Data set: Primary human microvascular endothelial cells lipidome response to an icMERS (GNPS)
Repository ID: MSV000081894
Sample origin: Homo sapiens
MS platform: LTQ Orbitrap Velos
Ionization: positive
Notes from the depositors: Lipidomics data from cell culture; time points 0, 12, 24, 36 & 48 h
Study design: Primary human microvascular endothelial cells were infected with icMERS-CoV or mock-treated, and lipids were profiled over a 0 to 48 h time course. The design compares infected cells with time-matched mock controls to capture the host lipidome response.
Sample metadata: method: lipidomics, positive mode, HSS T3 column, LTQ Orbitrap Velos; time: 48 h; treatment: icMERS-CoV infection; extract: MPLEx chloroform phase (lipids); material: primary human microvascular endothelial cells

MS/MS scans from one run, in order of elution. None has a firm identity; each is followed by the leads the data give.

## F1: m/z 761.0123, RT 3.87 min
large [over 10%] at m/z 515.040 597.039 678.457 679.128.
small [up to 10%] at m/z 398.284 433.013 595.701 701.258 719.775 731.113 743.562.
Reads as salt cluster ion (C18H27O18Na10+). A better scan would help confirm this. Estimated probability 0.84.

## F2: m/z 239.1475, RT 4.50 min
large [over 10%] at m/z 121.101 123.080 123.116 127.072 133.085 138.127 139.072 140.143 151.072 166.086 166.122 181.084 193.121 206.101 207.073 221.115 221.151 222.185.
Fragments with one fitting formula: 123.116 C9H15+, 121.101 C9H13+.

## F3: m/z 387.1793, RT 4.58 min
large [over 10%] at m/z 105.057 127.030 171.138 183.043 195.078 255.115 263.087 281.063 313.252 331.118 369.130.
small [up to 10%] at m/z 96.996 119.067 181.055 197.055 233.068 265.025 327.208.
Fragments with one fitting formula: 171.138 C10H19O2+.

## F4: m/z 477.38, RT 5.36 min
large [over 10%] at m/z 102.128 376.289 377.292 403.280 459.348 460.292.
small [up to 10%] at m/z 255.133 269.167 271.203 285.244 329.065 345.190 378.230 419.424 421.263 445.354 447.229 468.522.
Fragments with one fitting formula: 102.128 C6H16N+.

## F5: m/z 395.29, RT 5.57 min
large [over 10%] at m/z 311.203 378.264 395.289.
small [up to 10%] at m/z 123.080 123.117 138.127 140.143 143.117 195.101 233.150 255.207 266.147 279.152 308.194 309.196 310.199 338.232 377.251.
Unassigned.

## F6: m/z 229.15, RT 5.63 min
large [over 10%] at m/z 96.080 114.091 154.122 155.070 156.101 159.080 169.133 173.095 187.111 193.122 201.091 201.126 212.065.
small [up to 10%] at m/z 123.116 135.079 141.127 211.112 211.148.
Unassigned.

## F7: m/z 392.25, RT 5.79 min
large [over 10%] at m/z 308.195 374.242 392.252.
Unknown.

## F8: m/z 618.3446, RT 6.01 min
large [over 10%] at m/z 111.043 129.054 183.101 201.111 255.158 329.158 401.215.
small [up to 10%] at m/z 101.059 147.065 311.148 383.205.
No confident match or formula.

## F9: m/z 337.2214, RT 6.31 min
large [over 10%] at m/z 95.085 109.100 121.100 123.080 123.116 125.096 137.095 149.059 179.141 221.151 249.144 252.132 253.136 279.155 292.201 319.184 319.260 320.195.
Fragments with one fitting formula: 123.116 C9H15+, 121.100 C9H13+, 109.100 C8H13+, 95.085 C7H11+.

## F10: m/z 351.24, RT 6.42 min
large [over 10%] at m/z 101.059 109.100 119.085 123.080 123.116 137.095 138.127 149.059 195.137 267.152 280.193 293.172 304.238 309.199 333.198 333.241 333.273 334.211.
Fragments with one fitting formula: 138.127 C9H16N+, 123.116 C9H15+, 119.085 C9H11+, 109.100 C8H13+.

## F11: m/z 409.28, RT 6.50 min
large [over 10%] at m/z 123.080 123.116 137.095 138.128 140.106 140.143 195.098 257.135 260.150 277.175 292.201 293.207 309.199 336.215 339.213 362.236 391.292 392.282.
Fragments with one fitting formula: 140.143 C9H18N+, 138.128 C9H16N+, 123.116 C9H15+.

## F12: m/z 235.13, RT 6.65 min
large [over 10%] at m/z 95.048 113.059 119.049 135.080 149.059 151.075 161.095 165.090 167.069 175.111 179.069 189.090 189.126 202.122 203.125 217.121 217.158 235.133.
No confident match or formula.

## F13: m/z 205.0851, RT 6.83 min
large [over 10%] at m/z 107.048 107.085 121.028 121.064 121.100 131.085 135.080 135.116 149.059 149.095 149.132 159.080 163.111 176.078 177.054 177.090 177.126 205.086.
Fragments with one fitting formula: 131.085 C10H11+, 107.085 C8H11+.

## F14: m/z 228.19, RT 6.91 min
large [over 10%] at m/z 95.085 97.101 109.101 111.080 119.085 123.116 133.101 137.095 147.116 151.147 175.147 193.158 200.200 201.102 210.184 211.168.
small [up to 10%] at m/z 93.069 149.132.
Unknown.

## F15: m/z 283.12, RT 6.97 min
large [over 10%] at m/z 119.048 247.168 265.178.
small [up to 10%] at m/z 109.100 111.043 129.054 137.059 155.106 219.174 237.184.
No annotation.

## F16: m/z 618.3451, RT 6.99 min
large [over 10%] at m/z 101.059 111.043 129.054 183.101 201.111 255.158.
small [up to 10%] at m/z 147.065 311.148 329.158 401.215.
Unknown.

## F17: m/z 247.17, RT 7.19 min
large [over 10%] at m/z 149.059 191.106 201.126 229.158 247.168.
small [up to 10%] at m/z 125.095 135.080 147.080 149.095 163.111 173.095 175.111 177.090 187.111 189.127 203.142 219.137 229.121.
Unassigned.

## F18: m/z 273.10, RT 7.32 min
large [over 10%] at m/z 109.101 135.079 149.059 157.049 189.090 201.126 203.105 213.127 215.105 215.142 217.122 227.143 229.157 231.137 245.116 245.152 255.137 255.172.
Reads as calcium adduct ion (CaC11H21O5+). Estimated probability 0.51.

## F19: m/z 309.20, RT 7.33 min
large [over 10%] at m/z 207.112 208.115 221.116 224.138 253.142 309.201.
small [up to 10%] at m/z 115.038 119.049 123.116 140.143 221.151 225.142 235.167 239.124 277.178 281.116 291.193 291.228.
Fragments with one fitting formula: 140.143 C9H18N+, 123.116 C9H15+.

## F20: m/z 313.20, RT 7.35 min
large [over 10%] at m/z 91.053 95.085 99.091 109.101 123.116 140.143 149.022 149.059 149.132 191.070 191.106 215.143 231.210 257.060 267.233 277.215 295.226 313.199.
Fragments with one fitting formula: 149.132 C11H17+, 140.143 C9H18N+, 123.116 C9H15+, 109.101 C8H13+, 99.091 C5H11N2+, 95.085 C7H11+, 91.053 C7H7+.

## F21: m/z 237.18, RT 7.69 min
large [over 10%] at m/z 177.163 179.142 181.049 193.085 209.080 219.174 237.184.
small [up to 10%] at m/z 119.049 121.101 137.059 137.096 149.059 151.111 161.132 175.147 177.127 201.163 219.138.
Unassigned.

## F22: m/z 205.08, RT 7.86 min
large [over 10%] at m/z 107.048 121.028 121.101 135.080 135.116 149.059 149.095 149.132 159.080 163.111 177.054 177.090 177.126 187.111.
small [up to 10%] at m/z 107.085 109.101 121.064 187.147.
Not annotated.

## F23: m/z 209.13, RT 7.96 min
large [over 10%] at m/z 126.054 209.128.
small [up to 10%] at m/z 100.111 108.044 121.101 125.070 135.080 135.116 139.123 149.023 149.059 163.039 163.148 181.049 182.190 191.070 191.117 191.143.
Fragments with one fitting formula: 139.123 C8H15N2+, 135.116 C10H15+, 100.111 C6H14N+.

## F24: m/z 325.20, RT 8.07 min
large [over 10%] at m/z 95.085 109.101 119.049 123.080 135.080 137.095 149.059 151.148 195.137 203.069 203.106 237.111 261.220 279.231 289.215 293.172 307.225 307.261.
Fragments with one fitting formula: 151.148 C11H19+, 109.101 C8H13+, 95.085 C7H11+.

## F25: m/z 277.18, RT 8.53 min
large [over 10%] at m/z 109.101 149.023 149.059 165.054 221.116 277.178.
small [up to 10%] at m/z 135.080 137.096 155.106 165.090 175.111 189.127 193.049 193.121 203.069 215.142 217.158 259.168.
Fragments with one fitting formula: 109.101 C8H13+.
